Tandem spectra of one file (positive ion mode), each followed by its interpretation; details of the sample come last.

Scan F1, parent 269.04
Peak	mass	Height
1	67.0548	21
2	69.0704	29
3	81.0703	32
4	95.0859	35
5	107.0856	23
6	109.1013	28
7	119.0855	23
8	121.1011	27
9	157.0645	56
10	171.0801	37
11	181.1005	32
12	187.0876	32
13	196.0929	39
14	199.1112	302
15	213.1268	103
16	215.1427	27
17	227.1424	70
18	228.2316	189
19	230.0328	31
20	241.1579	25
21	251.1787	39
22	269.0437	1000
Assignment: Not annotated. Retention time: 2782 s.

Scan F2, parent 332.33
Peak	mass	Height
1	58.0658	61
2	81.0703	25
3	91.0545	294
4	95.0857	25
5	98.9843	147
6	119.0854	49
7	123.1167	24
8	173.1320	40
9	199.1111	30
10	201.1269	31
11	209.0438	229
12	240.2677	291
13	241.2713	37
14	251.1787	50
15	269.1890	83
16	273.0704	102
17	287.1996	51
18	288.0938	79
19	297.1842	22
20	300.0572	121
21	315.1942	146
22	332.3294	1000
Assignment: Small ions: 123.1167 C9H15+, 119.0854 C9H11+, 95.0857 C7H11+, 91.0545 C7H7+. Possible markers: 91.0545 (benzyl or tropylium). Retention time: 2782 s.

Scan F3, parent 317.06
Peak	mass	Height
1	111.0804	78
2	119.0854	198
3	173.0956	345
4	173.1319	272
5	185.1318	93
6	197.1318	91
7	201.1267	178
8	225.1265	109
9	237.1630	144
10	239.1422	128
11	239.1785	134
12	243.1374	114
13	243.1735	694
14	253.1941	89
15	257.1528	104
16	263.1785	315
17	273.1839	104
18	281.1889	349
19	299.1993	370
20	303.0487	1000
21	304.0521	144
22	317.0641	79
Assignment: Small ions: 119.0854 C9H11+, 111.0804 C7H11O+. Retention time: 2782 s.

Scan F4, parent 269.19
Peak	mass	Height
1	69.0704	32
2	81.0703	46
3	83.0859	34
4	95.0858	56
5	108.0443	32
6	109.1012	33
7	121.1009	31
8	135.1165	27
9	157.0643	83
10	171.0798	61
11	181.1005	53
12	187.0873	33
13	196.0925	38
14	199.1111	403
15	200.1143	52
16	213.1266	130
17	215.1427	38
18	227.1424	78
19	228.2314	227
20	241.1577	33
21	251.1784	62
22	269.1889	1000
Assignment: Small ions: 171.0798 C12H11O+, 157.0643 C11H9O+, 135.1165 C10H15+, 109.1012 C8H13+, 95.0858 C7H11+. Retention time: 2783 s.

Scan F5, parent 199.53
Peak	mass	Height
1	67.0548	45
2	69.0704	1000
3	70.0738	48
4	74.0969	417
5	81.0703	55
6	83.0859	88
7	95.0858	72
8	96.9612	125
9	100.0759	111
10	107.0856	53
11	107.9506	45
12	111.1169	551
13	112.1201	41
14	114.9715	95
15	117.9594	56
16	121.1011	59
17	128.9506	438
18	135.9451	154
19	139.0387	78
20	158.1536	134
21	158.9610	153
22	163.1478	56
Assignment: Unassigned. Retention time: 2785 s.

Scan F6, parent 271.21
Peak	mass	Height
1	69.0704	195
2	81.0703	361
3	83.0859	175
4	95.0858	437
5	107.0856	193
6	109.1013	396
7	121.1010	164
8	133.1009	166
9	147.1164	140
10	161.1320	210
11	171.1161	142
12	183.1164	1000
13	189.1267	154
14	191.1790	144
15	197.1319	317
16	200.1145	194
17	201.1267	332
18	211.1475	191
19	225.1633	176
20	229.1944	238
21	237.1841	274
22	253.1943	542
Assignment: Small ions: 109.1013 C8H13+, 95.0858 C7H11+. Retention time: 2786 s.

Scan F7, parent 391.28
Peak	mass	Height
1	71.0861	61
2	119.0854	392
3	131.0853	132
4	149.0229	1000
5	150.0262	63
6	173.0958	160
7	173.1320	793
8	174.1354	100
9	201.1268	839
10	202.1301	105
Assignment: Small ions: 173.1320 C13H17+, 131.0853 C10H11+, 119.0854 C9H11+. Retention time: 2787 s.

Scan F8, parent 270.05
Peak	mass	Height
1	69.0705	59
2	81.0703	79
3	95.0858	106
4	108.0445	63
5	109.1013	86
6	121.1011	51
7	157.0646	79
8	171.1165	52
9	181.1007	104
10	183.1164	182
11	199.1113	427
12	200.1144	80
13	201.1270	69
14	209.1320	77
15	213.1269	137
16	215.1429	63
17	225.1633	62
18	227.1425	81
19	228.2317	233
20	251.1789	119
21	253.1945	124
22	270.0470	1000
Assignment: Small ions: 108.0445 C6H6NO+. Retention time: 2787 s.

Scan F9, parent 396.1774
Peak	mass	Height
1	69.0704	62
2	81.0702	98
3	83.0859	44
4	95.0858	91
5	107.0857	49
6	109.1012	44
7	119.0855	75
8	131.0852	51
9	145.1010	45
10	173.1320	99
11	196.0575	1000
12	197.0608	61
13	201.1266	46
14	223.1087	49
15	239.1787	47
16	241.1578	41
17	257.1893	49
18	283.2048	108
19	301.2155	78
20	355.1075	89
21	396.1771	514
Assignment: Small ions: 173.1320 C13H17+, 131.0852 C10H11+, 119.0855 C9H11+, 95.0858 C7H11+, 81.0702 C6H9+. Retention time: 2788 s.

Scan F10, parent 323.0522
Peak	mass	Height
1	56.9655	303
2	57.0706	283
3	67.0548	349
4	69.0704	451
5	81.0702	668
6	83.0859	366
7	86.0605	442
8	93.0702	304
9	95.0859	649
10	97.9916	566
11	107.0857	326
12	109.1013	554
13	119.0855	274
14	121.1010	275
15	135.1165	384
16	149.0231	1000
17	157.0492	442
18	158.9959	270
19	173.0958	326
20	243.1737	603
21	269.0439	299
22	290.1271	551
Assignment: Small ions: 157.0492 C7H9O4+, 119.0855 C9H11+, 109.1013 C8H13+, 107.0857 C8H11+, 95.0859 C7H11+, 93.0702 C7H9+, 81.0702 C6H9+. Retention time: 2790 s.

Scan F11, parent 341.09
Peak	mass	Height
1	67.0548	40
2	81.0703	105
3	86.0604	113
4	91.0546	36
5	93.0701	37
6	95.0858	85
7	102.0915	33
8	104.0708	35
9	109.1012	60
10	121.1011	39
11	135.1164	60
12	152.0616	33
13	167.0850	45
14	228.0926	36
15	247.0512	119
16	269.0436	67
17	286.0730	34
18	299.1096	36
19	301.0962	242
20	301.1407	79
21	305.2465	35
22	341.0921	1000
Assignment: Small ions: 135.1164 C10H15+, 109.1012 C8H13+, 104.0708 C4H10NO2+, 102.0915 C5H12NO+, 95.0858 C7H11+, 93.0701 C7H9+, 91.0546 C7H7+, 86.0604 C4H8NO+. Retention time: 2790 s.

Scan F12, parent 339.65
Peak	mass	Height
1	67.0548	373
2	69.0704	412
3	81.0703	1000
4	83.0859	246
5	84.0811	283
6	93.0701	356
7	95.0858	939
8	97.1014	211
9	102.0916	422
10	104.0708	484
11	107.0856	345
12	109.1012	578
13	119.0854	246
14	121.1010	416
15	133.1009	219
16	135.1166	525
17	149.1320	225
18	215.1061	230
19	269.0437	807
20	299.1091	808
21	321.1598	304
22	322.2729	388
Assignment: Small ions: 135.1166 C10H15+, 133.1009 C10H13+, 119.0854 C9H11+, 109.1012 C8H13+, 107.0856 C8H11+, 104.0708 C4H10NO2+, 102.0916 C5H12NO+, 97.1014 C7H13+, 95.0858 C7H11+, 93.0701 C7H9+, 84.0811 C5H10N+, 83.0859 C6H11+. Possible markers: 84.0811 (lysine or pipecolate immonium). Retention time: 2791 s.

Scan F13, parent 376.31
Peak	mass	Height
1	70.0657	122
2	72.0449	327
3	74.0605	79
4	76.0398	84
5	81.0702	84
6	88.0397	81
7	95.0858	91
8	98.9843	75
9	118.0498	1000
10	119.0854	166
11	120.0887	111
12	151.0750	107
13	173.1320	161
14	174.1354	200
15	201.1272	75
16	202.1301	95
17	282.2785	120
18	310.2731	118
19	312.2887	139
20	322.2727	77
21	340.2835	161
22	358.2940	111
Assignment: Small ions: 173.1320 C13H17+, 119.0854 C9H11+, 118.0498 C4H8NO3+, 95.0858 C7H11+, 88.0397 C3H6NO2+, 81.0702 C6H9+. Retention time: 2792 s.

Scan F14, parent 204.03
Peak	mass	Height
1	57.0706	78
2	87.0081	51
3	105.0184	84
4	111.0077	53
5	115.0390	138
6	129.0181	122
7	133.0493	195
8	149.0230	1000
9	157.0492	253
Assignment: Small ions: 111.0077 C5H3O3+. Retention time: 2792 s.

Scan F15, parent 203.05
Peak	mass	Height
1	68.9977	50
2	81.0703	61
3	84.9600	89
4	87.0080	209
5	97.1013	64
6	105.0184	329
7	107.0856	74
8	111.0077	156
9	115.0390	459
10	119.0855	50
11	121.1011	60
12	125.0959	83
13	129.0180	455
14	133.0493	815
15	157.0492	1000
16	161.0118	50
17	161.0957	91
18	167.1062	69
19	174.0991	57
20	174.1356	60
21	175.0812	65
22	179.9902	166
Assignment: Small ions: 115.0390 C5H7O3+, 111.0077 C5H3O3+, 87.0080 C3H3O3+. Retention time: 2792 s.

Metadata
Species: Aspergillus wentii
Mass spectrometer: Q Exactive
Study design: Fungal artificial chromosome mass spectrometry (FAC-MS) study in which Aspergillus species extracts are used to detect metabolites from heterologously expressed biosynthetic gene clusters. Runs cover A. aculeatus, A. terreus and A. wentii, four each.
Title: FAC-MS A terreus
Keywords: FAC-MS
MassIVE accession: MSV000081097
